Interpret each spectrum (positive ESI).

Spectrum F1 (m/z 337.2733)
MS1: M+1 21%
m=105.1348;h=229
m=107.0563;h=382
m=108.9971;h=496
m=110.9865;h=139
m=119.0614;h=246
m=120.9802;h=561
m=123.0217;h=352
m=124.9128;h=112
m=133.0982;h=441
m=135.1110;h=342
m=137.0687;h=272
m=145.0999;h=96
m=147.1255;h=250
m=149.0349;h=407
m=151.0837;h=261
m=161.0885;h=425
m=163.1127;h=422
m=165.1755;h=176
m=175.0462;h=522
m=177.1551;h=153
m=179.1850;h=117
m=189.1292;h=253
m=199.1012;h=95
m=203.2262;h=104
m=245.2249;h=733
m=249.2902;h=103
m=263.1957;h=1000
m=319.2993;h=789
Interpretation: Tentative composition C21H37O3+. Much of the strong signal is not assigned to this ion. Observed at 5116 s. CE 35.

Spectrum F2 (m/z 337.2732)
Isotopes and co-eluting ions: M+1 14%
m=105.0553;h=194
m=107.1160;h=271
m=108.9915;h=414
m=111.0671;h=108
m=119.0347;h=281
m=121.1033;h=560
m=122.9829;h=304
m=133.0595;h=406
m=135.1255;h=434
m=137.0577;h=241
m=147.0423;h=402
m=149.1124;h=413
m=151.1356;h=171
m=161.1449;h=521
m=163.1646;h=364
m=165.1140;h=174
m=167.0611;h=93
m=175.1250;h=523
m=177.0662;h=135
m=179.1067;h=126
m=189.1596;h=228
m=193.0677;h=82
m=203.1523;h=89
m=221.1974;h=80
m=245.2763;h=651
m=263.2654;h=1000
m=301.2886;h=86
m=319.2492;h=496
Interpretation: Tentative composition C21H37O3+. A better scan would help confirm this. Much of the strong signal is not assigned to this ion. Observed at 5120 s. CE 35.

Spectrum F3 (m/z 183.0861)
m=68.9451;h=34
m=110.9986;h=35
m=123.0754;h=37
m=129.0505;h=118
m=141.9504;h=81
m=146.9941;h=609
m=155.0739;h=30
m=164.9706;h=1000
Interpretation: Tentative composition C6H15O6+. Much of the strong signal is not assigned to this ion. Observed at 5121 s. CE 35.

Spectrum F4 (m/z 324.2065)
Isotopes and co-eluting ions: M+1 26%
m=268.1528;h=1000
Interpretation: Composition C20H26N3O+; not identified further. A better scan would help confirm this. Much of the strong signal is not assigned to this ion. Observed at 5124 s. CE 35.

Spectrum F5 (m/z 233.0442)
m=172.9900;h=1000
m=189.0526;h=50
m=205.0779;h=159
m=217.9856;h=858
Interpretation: Likely inorganic or metal-containing ion. A better scan would help confirm this. Observed at 5155 s. CE 35.

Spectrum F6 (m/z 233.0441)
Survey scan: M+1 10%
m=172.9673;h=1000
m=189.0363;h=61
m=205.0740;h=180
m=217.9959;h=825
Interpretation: Likely inorganic or metal-containing ion. A better scan would help confirm this. Observed at 5159 s. CE 35.

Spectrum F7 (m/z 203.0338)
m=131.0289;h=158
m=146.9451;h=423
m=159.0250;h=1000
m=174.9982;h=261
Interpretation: Composition C11H7O4+; not identified further. A better scan would help confirm this. Much of the strong signal is not assigned to this ion. Observed at 5200 s. CE 35.

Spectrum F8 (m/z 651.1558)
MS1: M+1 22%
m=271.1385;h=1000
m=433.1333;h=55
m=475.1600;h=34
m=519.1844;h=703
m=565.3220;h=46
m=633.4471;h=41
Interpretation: Candidate ion formulas, none certain: C29H31O17+, score 0.90. The first would be C29H30O17 as [M+H]+. If C29H31O17+: peaks explained: 519.1844 C26H31O11+, 433.1333 C18H25O12+. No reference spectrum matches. Observed at 5201 s. CE 35.

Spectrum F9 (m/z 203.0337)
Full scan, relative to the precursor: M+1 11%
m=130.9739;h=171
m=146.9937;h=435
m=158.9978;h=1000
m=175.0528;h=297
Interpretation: Composition C11H7O4+; not identified further. A better scan would help confirm this. Much of the strong signal is not assigned to this ion. Observed at 5205 s. CE 35.

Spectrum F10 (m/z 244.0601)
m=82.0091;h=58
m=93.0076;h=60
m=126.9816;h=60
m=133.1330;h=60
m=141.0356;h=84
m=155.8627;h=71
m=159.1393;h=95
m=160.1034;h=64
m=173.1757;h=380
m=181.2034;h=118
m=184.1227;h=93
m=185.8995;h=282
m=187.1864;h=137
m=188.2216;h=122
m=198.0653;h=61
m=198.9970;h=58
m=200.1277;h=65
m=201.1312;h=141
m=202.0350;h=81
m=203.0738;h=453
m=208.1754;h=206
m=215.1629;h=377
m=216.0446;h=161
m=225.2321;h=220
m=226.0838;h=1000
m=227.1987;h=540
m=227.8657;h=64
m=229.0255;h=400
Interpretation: Tentative composition C13H10NO4+. This ion alone may not settle the call. Much of the strong signal is not assigned to this ion. Observed at 5205 s. CE 35.

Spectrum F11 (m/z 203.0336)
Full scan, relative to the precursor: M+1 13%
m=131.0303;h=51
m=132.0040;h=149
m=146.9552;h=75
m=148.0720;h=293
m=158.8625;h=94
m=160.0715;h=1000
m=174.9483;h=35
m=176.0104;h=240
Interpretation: Composition C11H7O4+; not identified further. A better scan would help confirm this. Much of the strong signal is not assigned to this ion. Observed at 5210 s. CE 35.

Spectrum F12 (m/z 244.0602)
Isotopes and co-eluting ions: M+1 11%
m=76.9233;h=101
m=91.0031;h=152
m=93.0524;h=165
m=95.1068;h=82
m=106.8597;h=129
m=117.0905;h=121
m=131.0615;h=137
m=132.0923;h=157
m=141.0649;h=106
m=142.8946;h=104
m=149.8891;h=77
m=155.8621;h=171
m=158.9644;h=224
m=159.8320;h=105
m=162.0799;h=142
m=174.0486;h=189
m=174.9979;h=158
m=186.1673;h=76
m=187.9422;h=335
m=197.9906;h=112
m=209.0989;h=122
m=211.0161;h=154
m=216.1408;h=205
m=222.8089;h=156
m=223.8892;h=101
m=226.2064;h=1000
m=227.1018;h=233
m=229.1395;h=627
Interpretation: Composition C13H10NO4+; not identified further. This ion alone may not settle the call. Much of the strong signal is not assigned to this ion. Observed at 5212 s. CE 35.

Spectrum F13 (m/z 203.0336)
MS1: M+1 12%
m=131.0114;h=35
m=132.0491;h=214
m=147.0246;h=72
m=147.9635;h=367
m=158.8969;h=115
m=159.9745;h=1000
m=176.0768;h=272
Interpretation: Composition C11H7O4+; not identified further. A better scan would help confirm this. Much of the strong signal is not assigned to this ion. Observed at 5213 s. CE 35.

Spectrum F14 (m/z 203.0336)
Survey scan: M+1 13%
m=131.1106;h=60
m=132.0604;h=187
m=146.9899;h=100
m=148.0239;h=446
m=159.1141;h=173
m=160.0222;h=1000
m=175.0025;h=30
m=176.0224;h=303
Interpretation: Composition C11H7O4+; not identified further. A better scan would help confirm this. Much of the strong signal is not assigned to this ion. Observed at 5217 s. CE 35.

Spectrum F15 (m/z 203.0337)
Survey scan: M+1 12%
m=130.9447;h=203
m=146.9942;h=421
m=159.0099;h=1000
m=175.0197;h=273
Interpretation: Tentative composition C11H7O4+. A better scan would help confirm this. Much of the strong signal is not assigned to this ion. Observed at 5236 s. CE 35.

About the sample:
Listed for the study as a whole: Petroselinum crispum, blank sample
Acquired on: LTQ-FT (Thermo Fisher Scientific)
This injection: organism: Petroselinum crispum; treatment: cultivation shelf grown, 15N labeled; tissue: shoot; cultivar: Paramount
Study: LC-MS analysis of parsley
